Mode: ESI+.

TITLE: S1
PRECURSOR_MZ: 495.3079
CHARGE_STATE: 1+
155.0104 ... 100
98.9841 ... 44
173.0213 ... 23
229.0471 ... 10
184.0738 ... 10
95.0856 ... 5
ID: C24H48O8P+; most likely C24H47O8P as [M+H]+. No structure assigned. Class: Glycerophospholipids. RT = 1.9 min

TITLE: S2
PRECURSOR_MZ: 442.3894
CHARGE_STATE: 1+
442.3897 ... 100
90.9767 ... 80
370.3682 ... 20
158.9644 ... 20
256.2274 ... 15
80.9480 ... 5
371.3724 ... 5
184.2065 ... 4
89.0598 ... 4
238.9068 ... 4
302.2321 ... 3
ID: Ion formula probably C26H52NO4+. RT = 2.3 min

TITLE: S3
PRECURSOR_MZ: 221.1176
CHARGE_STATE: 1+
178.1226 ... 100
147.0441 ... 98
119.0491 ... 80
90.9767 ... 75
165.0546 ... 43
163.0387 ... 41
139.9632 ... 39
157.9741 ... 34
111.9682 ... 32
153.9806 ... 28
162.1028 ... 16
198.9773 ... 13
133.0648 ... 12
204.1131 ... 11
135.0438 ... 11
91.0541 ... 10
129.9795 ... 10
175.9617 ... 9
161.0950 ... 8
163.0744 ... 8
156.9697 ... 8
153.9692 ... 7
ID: C13H17O3+; most likely C13H16O3 as [M+H]+. No structure assigned. Some main peaks are unassigned, so the spectrum may be mixed. RT = 2.1 min

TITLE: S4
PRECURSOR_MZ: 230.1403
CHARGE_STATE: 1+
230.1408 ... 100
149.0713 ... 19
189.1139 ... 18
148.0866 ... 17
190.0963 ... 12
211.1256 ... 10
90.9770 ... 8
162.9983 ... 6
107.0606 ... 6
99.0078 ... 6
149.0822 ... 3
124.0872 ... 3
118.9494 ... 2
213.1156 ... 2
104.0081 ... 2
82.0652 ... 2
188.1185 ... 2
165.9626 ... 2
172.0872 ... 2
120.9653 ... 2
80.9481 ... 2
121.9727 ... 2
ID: Ion formula probably C12H16N5+. RT = 2.3 min

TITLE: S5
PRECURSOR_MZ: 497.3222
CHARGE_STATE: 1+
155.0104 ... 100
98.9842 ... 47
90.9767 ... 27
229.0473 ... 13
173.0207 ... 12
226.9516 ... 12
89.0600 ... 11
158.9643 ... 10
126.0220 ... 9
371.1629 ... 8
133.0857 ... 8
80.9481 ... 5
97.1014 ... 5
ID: Probably LPG O-18:1, C24H49O8P, as [M+H]+. RT = 2.3 min

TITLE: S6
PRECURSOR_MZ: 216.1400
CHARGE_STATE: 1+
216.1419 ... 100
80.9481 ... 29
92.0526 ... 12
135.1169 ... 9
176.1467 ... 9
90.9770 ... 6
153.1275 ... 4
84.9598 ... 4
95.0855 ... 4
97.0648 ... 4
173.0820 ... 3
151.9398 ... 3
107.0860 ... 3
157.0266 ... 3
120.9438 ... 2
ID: Unassigned. RT = 1.6 min

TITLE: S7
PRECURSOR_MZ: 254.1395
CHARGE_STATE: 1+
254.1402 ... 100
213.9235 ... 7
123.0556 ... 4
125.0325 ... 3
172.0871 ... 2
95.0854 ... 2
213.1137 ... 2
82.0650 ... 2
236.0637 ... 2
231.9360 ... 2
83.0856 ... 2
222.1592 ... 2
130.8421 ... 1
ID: Unknown. RT = 1.1 min

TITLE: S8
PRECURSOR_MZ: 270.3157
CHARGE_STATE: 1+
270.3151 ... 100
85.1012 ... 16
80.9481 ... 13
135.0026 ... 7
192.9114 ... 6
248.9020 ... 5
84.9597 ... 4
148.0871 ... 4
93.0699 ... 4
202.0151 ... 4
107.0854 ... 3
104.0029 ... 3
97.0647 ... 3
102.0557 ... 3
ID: Ion formula C18H40N+; adduct and structure open. RT = 1.8 min

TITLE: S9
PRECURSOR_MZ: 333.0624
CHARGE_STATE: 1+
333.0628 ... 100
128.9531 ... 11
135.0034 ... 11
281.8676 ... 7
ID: Ion formula C12H14N4NaO4S+; adduct and structure open. This ion alone may not settle the call. RT = 1.5 min

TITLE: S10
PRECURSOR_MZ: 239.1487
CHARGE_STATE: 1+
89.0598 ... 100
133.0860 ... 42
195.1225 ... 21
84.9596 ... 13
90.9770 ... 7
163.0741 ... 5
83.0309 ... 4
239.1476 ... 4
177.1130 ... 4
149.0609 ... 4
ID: [M+H]+ of C10H22O6, probably pentaethylene glycol, OCCOCCOCCOCCOCCO. Class: Organooxygen compounds. RT = 0.9 min.
Chance of each structure for C10H22O6 [M+H]+: pentaethylene glycol, OCCOCCOCCOCCOCCO (83%) | none of these (17%)

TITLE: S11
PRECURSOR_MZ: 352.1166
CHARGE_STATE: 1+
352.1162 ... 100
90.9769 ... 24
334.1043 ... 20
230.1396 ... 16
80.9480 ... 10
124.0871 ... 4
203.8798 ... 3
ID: Ion formula probably C18H19NNaO5+. This scan alone may not settle the call. RT = 1.6 min

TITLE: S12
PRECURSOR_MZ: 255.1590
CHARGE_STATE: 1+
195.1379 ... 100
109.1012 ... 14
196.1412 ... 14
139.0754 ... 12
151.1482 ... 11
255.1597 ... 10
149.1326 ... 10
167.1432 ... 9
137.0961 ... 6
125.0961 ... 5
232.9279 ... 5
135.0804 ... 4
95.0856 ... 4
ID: C14H23O4+; most likely C14H22O4 as [M+H]+. No structure assigned. RT = 1.8 min

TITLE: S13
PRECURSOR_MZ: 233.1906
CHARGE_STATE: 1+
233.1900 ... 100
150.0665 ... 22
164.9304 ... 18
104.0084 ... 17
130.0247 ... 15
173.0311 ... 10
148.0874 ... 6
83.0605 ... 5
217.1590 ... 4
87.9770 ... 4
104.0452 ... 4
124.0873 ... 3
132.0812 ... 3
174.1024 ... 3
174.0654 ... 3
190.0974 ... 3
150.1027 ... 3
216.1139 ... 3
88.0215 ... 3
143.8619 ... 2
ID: No confident match or formula. RT = 2.1 min

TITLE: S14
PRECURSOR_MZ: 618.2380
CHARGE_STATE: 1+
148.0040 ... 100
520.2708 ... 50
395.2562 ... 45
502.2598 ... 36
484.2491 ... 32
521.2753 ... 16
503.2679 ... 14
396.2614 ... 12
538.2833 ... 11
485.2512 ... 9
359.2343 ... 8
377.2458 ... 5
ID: [M+Na]+ of C26H45NO10S2; a weak lead is 3-Sulfocholyltaurine, CC(CCC(=O)NCCS(=O)(=O)O)C1CCC2C3C(O)CC4CC(OS(=O)(=O)O)CCC4(C)C3CC(O)C12C or something close to it. Class: Steroids and steroid derivatives. RT = 1.4 min.
Chance of each structure for C26H45NO10S2 [M+Na]+: 3-Sulfocholyltaurine, CC(CCC(=O)NCCS(=O)(=O)O)C1CCC2C3C(O)CC4CC(OS(=O)(=O)O)CCC4(C)C3CC(O)C12C (14%) | CC(CCC(=O)NCCS(=O)(=O)O)C1CCC2C3C(OS(=O)(=O)O)CC4CC(O)CCC4(C)C3CC(O)C12C (9%) | CC(CCC(=O)NCCS(=O)(=O)O)C1CCC2C3C(OS(=O)(=O)O)C(O)C4CC(O)CCC4(C)C3CCC12C (7%) | none of these (70%)

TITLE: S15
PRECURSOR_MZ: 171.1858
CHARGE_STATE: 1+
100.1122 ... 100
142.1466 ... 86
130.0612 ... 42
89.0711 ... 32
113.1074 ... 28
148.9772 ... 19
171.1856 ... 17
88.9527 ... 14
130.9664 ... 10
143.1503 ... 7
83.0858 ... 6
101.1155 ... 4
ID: C10H23N2+; most likely C10H22N2 as [M+H]+. No structure assigned. RT = 1.5 min.
Chance of each structure for C10H22N2 [M+H]+: N,N,N',N'-tetraethylethene-1,2-diamine, CCN(C=CN(CC)CC)CC (17%) | none of these (83%)

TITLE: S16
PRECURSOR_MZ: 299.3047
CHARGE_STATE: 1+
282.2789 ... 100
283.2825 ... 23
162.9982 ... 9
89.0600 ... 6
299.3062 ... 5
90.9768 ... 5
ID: C18H39N2O+; most likely C18H38N2O as [M+H]+. No structure assigned. RT = 2.2 min.
Chance of each structure for C18H38N2O [M+H]+: N-(2-aminoethyl)hexadecanamide, CCCCCCCCCCCCCCCC(=O)NCCN (27%) | CCCCCCCCCCCCCCC(=O)NCCCN (in silico) (8%) | none of these (65%)

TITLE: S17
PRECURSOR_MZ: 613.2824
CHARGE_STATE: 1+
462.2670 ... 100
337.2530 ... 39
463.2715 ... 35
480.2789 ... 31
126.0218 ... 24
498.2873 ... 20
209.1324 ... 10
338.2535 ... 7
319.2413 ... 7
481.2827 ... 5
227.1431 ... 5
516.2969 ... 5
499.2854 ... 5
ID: [M+NH4]+ of C26H45NO10S2; a weak lead is 3-Sulfocholyltaurine, CC(CCC(=O)NCCS(=O)(=O)O)C1CCC2C3C(O)CC4CC(OS(=O)(=O)O)CCC4(C)C3CC(O)C12C or something close to it. Class: Steroids and steroid derivatives. RT = 2.0 min.
Chance of each structure for C26H45NO10S2 [M+NH4]+: 3-Sulfocholyltaurine, CC(CCC(=O)NCCS(=O)(=O)O)C1CCC2C3C(O)CC4CC(OS(=O)(=O)O)CCC4(C)C3CC(O)C12C (14%) | CC(CCC(=O)NCCS(=O)(=O)O)C1CCC2C3C(OS(=O)(=O)O)CC4CC(O)CCC4(C)C3CC(O)C12C (14%) | CC(CCC(=O)NCCS(=O)(=O)O)C1CCC2C3C(O)CC4CC(O)CCC4(C)C3CC(OS(=O)(=O)O)C12C (in silico) (3%) | none of these (69%)

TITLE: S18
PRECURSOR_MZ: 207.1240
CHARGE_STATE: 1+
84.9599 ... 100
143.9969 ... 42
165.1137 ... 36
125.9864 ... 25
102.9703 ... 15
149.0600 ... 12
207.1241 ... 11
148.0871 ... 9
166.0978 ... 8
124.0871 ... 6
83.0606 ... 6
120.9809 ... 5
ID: Ion formula probably C10H15N4O+. This spectrum alone may not be enough to confirm it. Some main peaks are unassigned, so the spectrum may be mixed. RT = 1.4 min

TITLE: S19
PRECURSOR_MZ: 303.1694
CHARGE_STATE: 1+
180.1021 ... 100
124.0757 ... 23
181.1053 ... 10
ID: Ion formula probably C17H23N2O3+. RT = 1.4 min

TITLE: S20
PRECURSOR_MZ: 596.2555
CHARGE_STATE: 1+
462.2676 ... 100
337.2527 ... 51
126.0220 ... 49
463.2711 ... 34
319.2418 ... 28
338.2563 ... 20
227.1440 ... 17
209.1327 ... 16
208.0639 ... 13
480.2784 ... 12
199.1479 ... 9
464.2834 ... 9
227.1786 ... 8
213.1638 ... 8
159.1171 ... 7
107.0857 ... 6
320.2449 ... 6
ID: [M+H]+ of C26H45NO10S2; a weak lead is 3-Sulfocholyltaurine, CC(CCC(=O)NCCS(=O)(=O)O)C1CCC2C3C(O)CC4CC(OS(=O)(=O)O)CCC4(C)C3CC(O)C12C or something close to it. Class: Steroids and steroid derivatives. RT = 1.4 min.
Chance of each structure for C26H45NO10S2 [M+H]+: 3-Sulfocholyltaurine, CC(CCC(=O)NCCS(=O)(=O)O)C1CCC2C3C(O)CC4CC(OS(=O)(=O)O)CCC4(C)C3CC(O)C12C (40%) | CC(CCC(=O)NCCS(=O)(=O)O)C1CCC2C3C(OS(=O)(=O)O)CC4CC(O)CCC4(C)C3CC(O)C12C (13%) | CC(CCC(=O)NCCS(=O)(=O)O)C1CCC2C3C(OS(=O)(=O)O)C(O)C4CC(O)CCC4(C)C3CCC12C (6%) | none of these (41%)

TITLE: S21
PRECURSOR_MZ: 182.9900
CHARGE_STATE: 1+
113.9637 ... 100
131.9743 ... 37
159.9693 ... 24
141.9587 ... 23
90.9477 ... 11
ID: Reads as inorganic or metal-containing ion. RT = 2.1 min

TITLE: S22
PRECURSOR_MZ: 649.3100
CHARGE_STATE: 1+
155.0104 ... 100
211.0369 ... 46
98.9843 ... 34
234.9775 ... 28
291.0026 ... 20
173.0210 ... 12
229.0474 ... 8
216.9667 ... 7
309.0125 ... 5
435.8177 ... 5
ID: Ion formula probably C27H55O13P2+. Class: Glycerophospholipids. RT = 2.2 min

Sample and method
Instrument: Q Exactive
Study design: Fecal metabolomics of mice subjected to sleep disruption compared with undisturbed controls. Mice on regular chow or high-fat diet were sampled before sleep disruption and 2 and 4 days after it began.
Sample metadata: run type: blank
Title: ONR MouseStudy
Tags: Sleep Disruption
